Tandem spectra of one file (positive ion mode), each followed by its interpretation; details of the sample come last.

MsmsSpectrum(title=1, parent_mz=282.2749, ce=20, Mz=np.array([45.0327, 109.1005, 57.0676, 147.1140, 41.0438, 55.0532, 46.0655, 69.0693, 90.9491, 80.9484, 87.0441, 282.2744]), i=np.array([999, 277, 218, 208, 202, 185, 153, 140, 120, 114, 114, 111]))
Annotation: Fragments with one fitting formula: 69.0693 C5H9+, 45.0327 C2H5O+. tR 25.9 min.

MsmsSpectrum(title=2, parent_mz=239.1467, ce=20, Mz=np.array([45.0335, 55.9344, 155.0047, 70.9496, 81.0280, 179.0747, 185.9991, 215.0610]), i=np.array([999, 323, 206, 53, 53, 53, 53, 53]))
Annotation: Ion C10H23O6+, likely [M+H]+ of C10H22O6; structure open. This scan alone may not settle the call. Estimated probability 0.92. tR 25.9 min.
Peaks:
45.0335 = C2H5O+
Ranked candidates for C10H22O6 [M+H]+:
27% pentaethylene glycol, OCCOCCOCCOCCOCCO
73% not listed

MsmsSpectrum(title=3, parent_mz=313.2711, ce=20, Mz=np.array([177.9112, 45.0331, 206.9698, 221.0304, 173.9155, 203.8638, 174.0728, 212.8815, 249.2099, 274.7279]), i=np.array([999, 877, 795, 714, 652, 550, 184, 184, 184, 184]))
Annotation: Ion formula probably C19H37O3+. This scan alone may not settle the call. Some main peaks are unassigned, so the spectrum may be mixed. tR 25.9 min.

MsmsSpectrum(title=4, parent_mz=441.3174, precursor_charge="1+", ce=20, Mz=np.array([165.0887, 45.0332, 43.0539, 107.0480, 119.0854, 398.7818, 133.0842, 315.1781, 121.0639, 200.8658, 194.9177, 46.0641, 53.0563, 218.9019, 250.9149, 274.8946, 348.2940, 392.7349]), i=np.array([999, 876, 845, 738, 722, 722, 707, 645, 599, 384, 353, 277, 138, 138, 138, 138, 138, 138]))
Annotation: Fragments with one fitting formula: 121.0639 C8H9O+, 107.0480 C7H7O+, 45.0332 C2H5O+, 43.0539 C3H7+. tR 25.9 min.

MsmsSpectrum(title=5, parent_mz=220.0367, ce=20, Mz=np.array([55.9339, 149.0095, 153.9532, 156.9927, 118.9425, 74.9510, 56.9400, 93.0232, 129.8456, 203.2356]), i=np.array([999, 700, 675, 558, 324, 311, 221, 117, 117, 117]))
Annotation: Likely inorganic or metal-containing ion. Estimated probability 0.65. tR 25.9 min.

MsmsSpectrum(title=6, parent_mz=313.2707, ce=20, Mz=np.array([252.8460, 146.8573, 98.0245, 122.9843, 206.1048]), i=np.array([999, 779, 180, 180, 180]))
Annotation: Ion formula probably C19H37O3+. This scan alone may not settle the call. Some main peaks are unassigned, so the spectrum may be mixed. tR 25.9 min.

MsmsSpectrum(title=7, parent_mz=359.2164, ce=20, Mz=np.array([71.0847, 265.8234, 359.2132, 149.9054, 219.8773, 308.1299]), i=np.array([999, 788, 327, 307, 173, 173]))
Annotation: Ion formula probably C20H32NaO4+. Some main peaks are unassigned, so the spectrum may be mixed. tR 25.9 min.

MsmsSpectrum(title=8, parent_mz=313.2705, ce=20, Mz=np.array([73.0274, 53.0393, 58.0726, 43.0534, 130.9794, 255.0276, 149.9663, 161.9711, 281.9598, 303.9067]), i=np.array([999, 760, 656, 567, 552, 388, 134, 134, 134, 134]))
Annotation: Ion formula probably C19H37O3+. tR 25.9 min.

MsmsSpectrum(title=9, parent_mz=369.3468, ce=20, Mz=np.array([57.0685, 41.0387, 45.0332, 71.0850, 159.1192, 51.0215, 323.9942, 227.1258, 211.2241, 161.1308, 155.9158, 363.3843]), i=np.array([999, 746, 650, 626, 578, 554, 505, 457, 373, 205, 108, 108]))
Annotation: Fragments with one fitting formula: 161.1308 C12H17+, 71.0850 C5H11+, 45.0332 C2H5O+, 41.0387 C3H5+. The spectrum may be mixed. tR 25.9 min.

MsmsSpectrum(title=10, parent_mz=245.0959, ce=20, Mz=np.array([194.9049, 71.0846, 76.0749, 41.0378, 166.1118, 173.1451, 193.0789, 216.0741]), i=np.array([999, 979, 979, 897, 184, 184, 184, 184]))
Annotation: Fragments with one fitting formula: 76.0749 C3H10NO+, 71.0846 C5H11+, 41.0378 C3H5+. tR 25.9 min.

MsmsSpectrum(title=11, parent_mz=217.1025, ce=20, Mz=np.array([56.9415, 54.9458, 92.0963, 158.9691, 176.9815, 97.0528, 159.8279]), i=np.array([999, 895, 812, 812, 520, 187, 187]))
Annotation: Likely inorganic or metal-containing ion. This scan alone may not settle the call. Estimated probability 0.78. tR 25.9 min.

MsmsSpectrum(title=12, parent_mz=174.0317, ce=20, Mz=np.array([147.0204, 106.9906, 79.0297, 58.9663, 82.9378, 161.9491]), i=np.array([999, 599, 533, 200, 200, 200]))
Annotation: Ion formula probably C5H8N3O2S+. Estimated probability 0.58. tR 25.9 min.
Peaks:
147.0204 = C4H7N2O2S+
Ranked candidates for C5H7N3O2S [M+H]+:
10% Tiazotic acid, Cc1nc(SCC(=O)O)n[nH]1
90% not listed

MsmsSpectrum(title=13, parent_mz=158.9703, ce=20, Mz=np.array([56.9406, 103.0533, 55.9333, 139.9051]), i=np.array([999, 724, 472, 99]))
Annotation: Likely inorganic or metal-containing ion. Estimated probability 0.65. tR 25.8 min.

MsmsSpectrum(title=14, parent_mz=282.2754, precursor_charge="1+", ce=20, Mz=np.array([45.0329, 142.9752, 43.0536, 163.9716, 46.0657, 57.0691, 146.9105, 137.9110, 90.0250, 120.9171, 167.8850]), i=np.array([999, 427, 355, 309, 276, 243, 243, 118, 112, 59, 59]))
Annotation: Ion formula probably C18H36NO+. This scan alone may not settle the call. Estimated probability 0.89. tR 25.8 min.
Peaks:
57.0691 = C4H9+
46.0657 = C2H8N+
45.0329 = C2H5O+
43.0536 = C3H7+

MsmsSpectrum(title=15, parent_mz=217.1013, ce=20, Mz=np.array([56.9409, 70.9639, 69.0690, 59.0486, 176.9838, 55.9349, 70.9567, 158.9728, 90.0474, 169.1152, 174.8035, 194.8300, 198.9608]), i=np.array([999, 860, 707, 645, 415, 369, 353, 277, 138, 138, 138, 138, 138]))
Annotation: Likely inorganic or metal-containing ion. This scan alone may not settle the call. Estimated probability 0.77. tR 25.9 min.

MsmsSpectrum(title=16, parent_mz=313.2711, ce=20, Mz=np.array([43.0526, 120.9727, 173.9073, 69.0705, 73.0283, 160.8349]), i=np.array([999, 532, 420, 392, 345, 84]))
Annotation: Ion formula probably C19H37O3+. This scan alone may not settle the call. Some main peaks are unassigned, so the spectrum may be mixed. tR 25.9 min.

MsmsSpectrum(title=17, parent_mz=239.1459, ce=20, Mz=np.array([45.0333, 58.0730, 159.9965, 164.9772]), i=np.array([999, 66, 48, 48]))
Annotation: Ion C10H23O6+, likely [M+H]+ of C10H22O6; structure open. This scan alone may not settle the call. Estimated probability 0.92. tR 25.9 min.
Peaks:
45.0333 = C2H5O+
Ranked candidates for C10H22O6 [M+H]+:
27% pentaethylene glycol, OCCOCCOCCOCCOCCO
73% not listed

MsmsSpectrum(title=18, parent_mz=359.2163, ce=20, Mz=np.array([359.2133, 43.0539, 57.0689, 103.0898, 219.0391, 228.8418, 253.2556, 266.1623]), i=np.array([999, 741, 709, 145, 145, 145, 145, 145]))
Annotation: Tentative formulas, best first: C20H32NaO4+ 0.22. Fragments with one fitting formula: 57.0689 C4H9+, 43.0539 C3H7+. tR 25.9 min.

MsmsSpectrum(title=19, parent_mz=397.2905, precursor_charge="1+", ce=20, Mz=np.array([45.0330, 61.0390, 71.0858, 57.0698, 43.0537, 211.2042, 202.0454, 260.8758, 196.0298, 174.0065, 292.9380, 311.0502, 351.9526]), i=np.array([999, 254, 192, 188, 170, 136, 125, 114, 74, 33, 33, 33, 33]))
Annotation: Fragments with one fitting formula: 57.0698 C4H9+, 45.0330 C2H5O+, 43.0537 C3H7+. tR 25.9 min.

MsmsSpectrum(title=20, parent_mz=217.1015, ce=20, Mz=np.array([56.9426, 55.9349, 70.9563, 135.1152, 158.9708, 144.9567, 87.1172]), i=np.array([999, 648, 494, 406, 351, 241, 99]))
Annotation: Likely inorganic or metal-containing ion. Estimated probability 0.80. tR 25.9 min.

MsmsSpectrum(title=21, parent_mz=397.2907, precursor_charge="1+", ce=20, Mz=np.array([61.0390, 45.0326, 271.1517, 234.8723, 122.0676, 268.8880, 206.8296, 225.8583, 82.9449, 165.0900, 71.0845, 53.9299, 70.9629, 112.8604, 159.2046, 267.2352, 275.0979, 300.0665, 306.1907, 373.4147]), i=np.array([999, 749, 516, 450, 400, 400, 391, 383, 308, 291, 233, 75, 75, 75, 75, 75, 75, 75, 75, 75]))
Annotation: Fragments with one fitting formula: 165.0900 C10H13O2+, 71.0845 C5H11+. tR 25.9 min.

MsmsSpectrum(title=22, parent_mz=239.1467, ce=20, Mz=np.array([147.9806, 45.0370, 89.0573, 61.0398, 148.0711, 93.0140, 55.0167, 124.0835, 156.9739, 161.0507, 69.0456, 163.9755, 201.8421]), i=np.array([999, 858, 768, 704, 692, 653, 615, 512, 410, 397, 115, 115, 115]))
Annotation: Composition C10H23O6+; not identified further. This scan alone may not settle the call. Some main peaks are unassigned, so the spectrum may be mixed. tR 25.9 min.

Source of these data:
Species: Homo sapiens
MS platform: Bruker TIMS tof MS
Extract: FASP residue (concentrate)
Material: urine
Sample: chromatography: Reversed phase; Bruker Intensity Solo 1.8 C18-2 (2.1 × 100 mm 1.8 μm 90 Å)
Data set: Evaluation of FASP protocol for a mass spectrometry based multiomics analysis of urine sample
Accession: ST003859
